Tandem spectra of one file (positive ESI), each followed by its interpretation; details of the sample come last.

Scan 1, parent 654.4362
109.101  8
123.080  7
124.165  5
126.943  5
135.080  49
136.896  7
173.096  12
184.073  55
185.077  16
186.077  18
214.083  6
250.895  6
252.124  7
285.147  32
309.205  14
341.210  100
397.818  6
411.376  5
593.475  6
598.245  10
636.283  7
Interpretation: Ranked ion formulas (unconfirmed): C39H60NO7+, score 0.29. Low-mass fragments fit 109.101 C8H13+. RT = 22.9 min

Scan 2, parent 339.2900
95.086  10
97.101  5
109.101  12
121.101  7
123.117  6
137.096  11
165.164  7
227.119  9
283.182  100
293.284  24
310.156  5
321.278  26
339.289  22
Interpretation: Likely formula C21H38O3 ([M+H]+, ion C21H39O3+). RT = 21.8 min

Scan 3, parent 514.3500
93.055  6 [C3H9O3+]
97.101  10 [C7H13+]
98.984  35 [H4O4P+]
113.059  5 [C6H9O2+]
115.075  8 [C6H11O2+]
119.070  5 [C5H11O3+]
131.070  38 [C6H11O3+]
133.086  5 [C6H13O3+]
137.000  37 [C3H6O4P+]
142.026  35
149.081  45 [C6H13O4+]
155.010  100 [C3H8O5P+]
173.021  5 [C3H10O6P+]
181.026  9 [C5H10O5P+]
193.026  45 [C6H10O5P+]
211.036  21 [C6H12O6P+]
229.047  79 [C6H14O7P+]
247.057  14 [C6H16O8P+]
299.293  5 [C19H39O2+]
453.297  6 [C22H46O7P+ loss of C2H7NO]
471.307  10 [C22H48O8P+ loss of C2H5N]
Interpretation: Tentative composition C24H53NO8P+. Estimated probability 0.77. RT = 23.0 min

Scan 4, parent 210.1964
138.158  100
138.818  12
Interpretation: The ion is C12H24N3+. This scan alone may not settle the call. Much of the strong signal is not assigned to this ion. RT = 21.9 min

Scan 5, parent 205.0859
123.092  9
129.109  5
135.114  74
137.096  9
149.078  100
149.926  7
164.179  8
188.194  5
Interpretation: The ion is C12H13O3+. This scan alone may not settle the call. Much of the strong signal is not assigned to this ion. RT = 21.9 min

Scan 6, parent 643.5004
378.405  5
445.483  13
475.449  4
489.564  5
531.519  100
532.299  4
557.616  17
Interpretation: Likely inorganic or metal-containing ion. This scan alone may not settle the call. Estimated probability 0.78. RT = 22.3 min

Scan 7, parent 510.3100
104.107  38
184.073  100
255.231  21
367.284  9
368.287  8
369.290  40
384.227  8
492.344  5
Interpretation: Losses from the precursor: C2H8NO4P to 369.290. Low-mass fragments fit 104.107 C5H14NO+. Possible markers: 104.107 (choline). RT = 21.6 min

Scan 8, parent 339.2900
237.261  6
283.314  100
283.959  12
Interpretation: The ion is C21H39O3+. This scan alone may not settle the call. Much of the strong signal is not assigned to this ion. RT = 21.8 min

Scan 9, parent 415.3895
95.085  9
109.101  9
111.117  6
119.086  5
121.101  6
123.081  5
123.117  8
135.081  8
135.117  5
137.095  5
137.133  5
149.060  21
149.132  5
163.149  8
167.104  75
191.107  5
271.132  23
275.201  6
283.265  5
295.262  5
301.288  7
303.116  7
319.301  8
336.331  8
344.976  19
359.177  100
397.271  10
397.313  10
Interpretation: Low-mass fragments fit 163.149 C12H19+, 149.132 C11H17+, 135.117 C10H15+, 123.117 C9H15+, 121.101 C9H13+, 119.086 C9H11+, 111.117 C8H15+, 109.101 C8H13+, 95.085 C7H11+. RT = 21.6 min

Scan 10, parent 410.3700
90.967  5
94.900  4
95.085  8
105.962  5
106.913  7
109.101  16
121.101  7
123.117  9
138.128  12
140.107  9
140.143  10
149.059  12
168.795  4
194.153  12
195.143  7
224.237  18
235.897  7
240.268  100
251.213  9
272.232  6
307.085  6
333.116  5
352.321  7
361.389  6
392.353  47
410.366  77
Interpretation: Low-mass fragments fit 140.143 C9H18N+, 140.107 C8H14NO+, 138.128 C9H16N+, 123.117 C9H15+, 121.101 C9H13+, 109.101 C8H13+, 95.085 C7H11+. RT = 21.8 min

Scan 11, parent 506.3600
104.107  29 [C5H14NO+]
125.000  3 [C2H6O4P+]
181.026  8 [C5H10O5P+]
184.073  11 [C5H15NO4P+]
240.099  12 [C8H19NO5P+]
365.305  11 [C23H41O3+]
506.359  100 [C26H53NO6P+ (precursor)]
Interpretation: Likely formula C26H52NO6P ([M+H]+, ion C26H53NO6P+). Estimated probability 0.98. RT = 22.4 min

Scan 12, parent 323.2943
95.086  41 [C7H11+]
97.101  16 [C7H13+]
99.080  9 [C6H11O+]
107.086  12 [C8H11+]
109.101  72 [C8H13+]
111.080  8 [C7H11O+]
111.117  17 [C8H15+]
121.101  21 [C9H13+]
123.117  100 [C9H15+]
125.096  7 [C8H13O+]
127.112  9 [C8H15O+]
135.117  14 [C10H15+]
137.132  22 [C10H17+]
139.112  7 [C9H15O+]
149.133  17 [C11H17+]
151.148  22 [C11H19+]
163.148  15 [C12H19+]
165.164  15 [C12H21+]
177.164  12 [C13H21+]
179.143  7 [C12H19O+]
191.179  17 [C14H23+]
265.252  41 [C18H33O+ loss of C3H6O]
281.284  36 [C19H37O+ loss of C2H2O]
287.273  9 [C21H35+ loss of 2 H2O]
291.279  31
305.246  11
305.283  20 [C21H37O+ loss of H2O]
323.292  56 [C21H39O2+ (precursor)]
Interpretation: Tentative composition C21H39O2+. This scan alone may not settle the call. Estimated probability 0.55. RT = 21.7 min

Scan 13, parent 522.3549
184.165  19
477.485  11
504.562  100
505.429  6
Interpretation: Tentative composition C26H53NO7P+. Much of the strong signal is not assigned to this ion. RT = 21.8 min

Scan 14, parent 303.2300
95.086  1 [C7H11+]
123.117  2 [C9H15+]
135.081  3 [C9H11O+]
149.060  4 [C9H9O2+]
149.096  1 [C10H13O+]
163.148  1 [C12H19+]
175.112  1 [C12H15O+]
177.091  15 [C11H13O2+]
181.159  1 [C12H21O+]
187.112  1 [C13H15O+]
191.107  6 [C12H15O2+]
201.127  3 [C14H17O+]
203.143  1 [C14H19O+]
205.122  1 [C13H17O2+ loss of C7H14]
215.143  1 [C15H19O+ loss of C5H12O]
217.122  2 [C14H17O2+ loss of C6H14]
218.126  4
219.123  1
219.141  1
229.158  1 [C16H21O+ loss of C4H10O]
233.153  1 [C15H21O2+ loss of C5H10]
241.271  1
259.204  1 [C18H27O+ loss of C2H4O]
267.288  1
284.295  11
285.222  5 [C20H29O+ loss of H2O]
285.298  12
303.232  100 [C20H31O2+ (precursor)]
Interpretation: Tentative composition C20H31O2+. Estimated probability 0.80. RT = 22.0 min

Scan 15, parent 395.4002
95.086  1 [C7H11+]
109.101  2 [C8H13+]
123.117  24 [C9H15+]
138.128  1 [C9H16N+]
140.143  8 [C9H18N+]
256.263  4 [C16H34NO+]
322.311  19 [C21H40NO+ loss of C4H11N]
339.209  3
377.343  1
378.373  17 [C25H48NO+ loss of NH3]
395.400  100 [C25H51N2O+ (precursor)]
Interpretation: [M+H]+ of C25H50N2O; a weak lead is N-(2,2,6,6-tetramethylpiperidin-4-yl)hexadecanamide, CCCCCCCCCCCCCCCC(=O)NC1CC(C)(C)NC(C)(C)C1 or something close to it. Estimated probability 0.65. RT = 22.6 min.
Ranked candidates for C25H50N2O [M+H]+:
- N-(2,2,6,6-tetramethylpiperidin-4-yl)hexadecanamide, CCCCCCCCCCCCCCCC(=O)NC1CC(C)(C)NC(C)(C)C1 (0.65)
- something else (0.35)

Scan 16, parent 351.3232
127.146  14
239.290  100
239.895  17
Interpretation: Tentative composition C19H39N6+. This scan alone may not settle the call. RT = 23.0 min

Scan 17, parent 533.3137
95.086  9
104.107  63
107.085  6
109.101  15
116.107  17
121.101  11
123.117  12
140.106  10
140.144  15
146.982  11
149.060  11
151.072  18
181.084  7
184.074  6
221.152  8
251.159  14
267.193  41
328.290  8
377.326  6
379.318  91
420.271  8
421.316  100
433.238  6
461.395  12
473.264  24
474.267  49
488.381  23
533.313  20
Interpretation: Low-mass fragments fit 140.144 C9H18N+, 123.117 C9H15+, 121.101 C9H13+, 109.101 C8H13+, 107.085 C8H11+, 104.107 C5H14NO+, 95.086 C7H11+. Possible markers: 104.107 (choline). RT = 22.1 min

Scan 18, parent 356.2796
95.086  50 [C7H11+]
97.101  33 [C7H13+]
103.076  17 [C5H11O2+]
106.025  10
109.101  52 [C8H13+]
111.080  20 [C7H11O+]
111.117  27 [C8H15+]
121.102  13 [C9H13+]
123.117  100 [C9H15+]
128.035  9
137.132  19 [C10H17+]
154.906  9
165.164  47 [C12H21+]
183.878  10
216.193  9
239.236  11 [C16H31O+]
269.974  12
285.010  38
286.010  88
293.286  19
296.292  14
310.309  33
313.329  56
321.278  35
328.322  15
338.306  51
348.139  10
352.321  10
Interpretation: Tentative composition C20H38NO4+. This scan alone may not settle the call. Estimated probability 0.69. RT = 21.9 min

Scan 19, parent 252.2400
98.096  5 [C6H12N+]
138.128  11 [C9H16N+]
140.143  100 [C9H18N+]
153.139  49 [C9H17N2+ loss of C6H13N]
155.154  6 [C9H19N2+ loss of C6H11N]
180.174  19 [C12H22N+ loss of C3H8N2]
195.185  16 [C12H23N2+ loss of C3H7N]
252.243  49 [C15H30N3+ (precursor)]
Interpretation: Likely formula C15H29N3 ([M+H]+, ion C15H30N3+). Estimated probability 0.76. RT = 22.3 min

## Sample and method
Organism: Homo sapiens
Acquired on: LTQ Orbitrap Velos
Preparation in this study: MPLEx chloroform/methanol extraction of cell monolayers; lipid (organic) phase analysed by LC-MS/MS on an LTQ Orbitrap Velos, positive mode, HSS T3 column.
Time: 24 h
Method: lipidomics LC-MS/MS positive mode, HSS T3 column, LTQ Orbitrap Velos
Treatment: mock infection
Material: primary human airway epithelial cells
Project: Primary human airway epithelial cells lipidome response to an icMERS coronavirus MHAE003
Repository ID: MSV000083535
